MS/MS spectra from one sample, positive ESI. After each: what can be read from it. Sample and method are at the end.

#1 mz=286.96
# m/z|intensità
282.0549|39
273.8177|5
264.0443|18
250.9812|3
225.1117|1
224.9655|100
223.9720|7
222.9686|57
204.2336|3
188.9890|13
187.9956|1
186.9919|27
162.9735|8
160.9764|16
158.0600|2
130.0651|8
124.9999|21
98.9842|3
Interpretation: Reads as inorganic or metal-containing ion. Confidence 0.80. Eluted at 564 s.

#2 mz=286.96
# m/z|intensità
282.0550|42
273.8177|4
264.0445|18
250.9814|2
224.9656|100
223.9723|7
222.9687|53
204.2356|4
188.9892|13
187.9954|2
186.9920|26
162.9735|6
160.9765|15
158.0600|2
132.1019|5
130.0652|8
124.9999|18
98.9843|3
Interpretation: Reads as inorganic or metal-containing ion. Confidence 0.80. Eluted at 572 s.

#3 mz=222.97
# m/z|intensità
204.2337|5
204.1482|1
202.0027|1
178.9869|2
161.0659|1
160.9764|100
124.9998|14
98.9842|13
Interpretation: Reads as calcium adduct ion (CaC8H6NO2Cl+). Confidence 0.63. Eluted at 560 s.

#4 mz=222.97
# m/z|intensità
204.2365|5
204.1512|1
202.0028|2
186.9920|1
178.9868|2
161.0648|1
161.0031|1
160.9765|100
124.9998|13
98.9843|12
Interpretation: Reads as calcium adduct ion (CaC8H6NO2Cl+). Confidence 0.63. Eluted at 555 s.

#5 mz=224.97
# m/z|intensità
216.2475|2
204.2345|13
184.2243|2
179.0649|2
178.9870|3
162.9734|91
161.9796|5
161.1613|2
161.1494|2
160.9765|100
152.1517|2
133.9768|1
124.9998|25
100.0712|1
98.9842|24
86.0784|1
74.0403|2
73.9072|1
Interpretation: Reads as inorganic or metal-containing ion. Confidence 0.80. Eluted at 507 s.

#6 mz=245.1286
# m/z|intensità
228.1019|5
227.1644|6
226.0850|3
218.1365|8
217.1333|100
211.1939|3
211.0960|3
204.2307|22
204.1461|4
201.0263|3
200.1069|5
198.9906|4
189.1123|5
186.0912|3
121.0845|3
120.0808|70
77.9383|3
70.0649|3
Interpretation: Low-mass fragments fit 120.0808 C8H10N+. Possible markers: 120.0808 (phenylalanine immonium). Eluted at 508 s.

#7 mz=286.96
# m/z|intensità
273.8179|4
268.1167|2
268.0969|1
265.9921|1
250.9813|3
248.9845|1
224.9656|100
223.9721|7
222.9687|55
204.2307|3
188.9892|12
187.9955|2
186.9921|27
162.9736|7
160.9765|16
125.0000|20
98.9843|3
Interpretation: Reads as inorganic or metal-containing ion. Confidence 0.80. Eluted at 506 s.

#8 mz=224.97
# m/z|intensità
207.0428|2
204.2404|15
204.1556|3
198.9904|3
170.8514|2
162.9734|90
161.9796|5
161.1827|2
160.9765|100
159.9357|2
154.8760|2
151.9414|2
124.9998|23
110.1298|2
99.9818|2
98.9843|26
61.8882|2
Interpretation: Reads as inorganic or metal-containing ion. Confidence 0.80. Eluted at 578 s.

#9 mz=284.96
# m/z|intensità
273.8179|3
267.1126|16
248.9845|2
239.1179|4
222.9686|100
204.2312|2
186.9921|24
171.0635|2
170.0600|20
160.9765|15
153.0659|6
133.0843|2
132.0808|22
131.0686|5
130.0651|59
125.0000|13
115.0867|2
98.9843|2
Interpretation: No confident match or formula. Eluted at 498 s.

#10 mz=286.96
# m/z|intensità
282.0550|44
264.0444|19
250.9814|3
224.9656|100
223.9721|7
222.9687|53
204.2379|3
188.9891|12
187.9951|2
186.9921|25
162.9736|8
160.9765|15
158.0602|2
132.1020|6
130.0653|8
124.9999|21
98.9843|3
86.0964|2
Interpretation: Reads as inorganic or metal-containing ion. Confidence 0.80. Eluted at 577 s.

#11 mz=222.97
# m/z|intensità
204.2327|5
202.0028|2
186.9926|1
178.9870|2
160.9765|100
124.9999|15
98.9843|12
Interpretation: Reads as calcium adduct ion (CaC8H6NO2Cl+). Confidence 0.63. Eluted at 502 s.

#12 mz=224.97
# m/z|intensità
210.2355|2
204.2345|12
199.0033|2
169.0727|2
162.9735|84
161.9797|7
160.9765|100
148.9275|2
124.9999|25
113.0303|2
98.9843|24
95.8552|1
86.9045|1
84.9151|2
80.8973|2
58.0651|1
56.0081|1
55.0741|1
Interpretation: Reads as inorganic or metal-containing ion. Confidence 0.80. Eluted at 565 s.

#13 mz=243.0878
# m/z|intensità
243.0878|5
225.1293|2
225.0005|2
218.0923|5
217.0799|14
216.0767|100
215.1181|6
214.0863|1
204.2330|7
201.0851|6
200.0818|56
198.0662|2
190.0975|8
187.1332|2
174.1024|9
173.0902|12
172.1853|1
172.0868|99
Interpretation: Low-mass fragments fit 172.0868 C10H10N3+. Eluted at 538 s.

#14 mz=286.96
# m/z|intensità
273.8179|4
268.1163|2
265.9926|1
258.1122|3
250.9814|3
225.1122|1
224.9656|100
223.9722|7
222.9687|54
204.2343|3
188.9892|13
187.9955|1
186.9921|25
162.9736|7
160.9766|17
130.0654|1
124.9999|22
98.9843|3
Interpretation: Reads as inorganic or metal-containing ion. Confidence 0.80. Eluted at 516 s.

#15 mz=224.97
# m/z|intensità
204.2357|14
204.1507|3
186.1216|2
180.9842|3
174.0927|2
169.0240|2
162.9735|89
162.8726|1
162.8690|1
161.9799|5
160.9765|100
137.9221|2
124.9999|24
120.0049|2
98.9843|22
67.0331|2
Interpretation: Reads as inorganic or metal-containing ion. Confidence 0.80. Eluted at 573 s.

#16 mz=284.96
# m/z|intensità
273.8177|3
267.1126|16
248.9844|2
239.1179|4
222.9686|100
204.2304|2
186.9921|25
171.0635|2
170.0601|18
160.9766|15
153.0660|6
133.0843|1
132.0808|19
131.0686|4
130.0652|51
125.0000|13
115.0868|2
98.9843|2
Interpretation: Not annotated. Eluted at 501 s.

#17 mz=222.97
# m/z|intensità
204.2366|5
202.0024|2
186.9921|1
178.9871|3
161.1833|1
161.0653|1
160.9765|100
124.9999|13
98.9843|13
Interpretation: Reads as calcium adduct ion (CaC8H6NO2Cl+). Confidence 0.63. Eluted at 538 s.

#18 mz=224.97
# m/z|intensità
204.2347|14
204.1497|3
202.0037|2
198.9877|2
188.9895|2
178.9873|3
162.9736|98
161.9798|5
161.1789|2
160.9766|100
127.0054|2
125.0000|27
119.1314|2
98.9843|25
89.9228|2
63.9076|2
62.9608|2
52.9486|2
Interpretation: Reads as inorganic or metal-containing ion. Confidence 0.80. Eluted at 512 s.

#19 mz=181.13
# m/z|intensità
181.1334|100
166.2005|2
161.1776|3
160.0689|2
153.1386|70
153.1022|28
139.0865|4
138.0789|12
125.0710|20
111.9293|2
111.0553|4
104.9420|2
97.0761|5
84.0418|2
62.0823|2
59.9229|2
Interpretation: Unknown. Eluted at 583 s.

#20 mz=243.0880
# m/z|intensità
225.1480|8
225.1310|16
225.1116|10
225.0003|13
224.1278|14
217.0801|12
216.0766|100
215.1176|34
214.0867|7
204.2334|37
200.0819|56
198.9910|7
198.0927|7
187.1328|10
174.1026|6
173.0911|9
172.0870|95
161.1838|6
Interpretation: Low-mass fragments fit 172.0870 C10H10N3+. Eluted at 544 s.

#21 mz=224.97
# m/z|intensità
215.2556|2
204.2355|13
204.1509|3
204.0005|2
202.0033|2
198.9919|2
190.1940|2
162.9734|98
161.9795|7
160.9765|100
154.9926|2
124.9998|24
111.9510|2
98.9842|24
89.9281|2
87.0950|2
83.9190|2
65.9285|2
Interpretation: Reads as inorganic or metal-containing ion. Confidence 0.80. Eluted at 586 s.

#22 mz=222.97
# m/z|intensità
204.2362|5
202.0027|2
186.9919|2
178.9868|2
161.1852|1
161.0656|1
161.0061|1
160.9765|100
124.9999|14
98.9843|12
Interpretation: Reads as calcium adduct ion (CaC8H6NO2Cl+). Confidence 0.63. Eluted at 543 s.

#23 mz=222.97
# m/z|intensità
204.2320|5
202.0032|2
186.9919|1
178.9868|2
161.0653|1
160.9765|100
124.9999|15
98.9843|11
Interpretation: Reads as calcium adduct ion (CaC8H6NO2Cl+). Confidence 0.63. Eluted at 500 s.

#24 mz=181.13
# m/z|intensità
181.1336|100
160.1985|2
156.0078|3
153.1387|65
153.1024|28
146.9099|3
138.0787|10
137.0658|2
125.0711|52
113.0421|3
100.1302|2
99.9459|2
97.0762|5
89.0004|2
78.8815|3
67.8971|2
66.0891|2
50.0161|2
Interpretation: No confident match or formula. Eluted at 580 s.

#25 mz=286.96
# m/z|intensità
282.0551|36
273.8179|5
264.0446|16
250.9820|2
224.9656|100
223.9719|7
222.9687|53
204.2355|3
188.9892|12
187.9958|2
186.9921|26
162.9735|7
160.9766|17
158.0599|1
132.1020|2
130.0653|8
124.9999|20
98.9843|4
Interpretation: Reads as inorganic or metal-containing ion. Confidence 0.80. Eluted at 567 s.

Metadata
Source given for the study: Bacteria
Acquired on: LTQ Orbitrap
This injection: method: LTQ Orbitrap positive mode; medium: ISP-2 broth with sea salt; material: fermentation extract (cells and resin, ethyl acetate); strain: isolate KP111
Dataset: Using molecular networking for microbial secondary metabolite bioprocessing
Tags: Actinomycetes, Bacillus
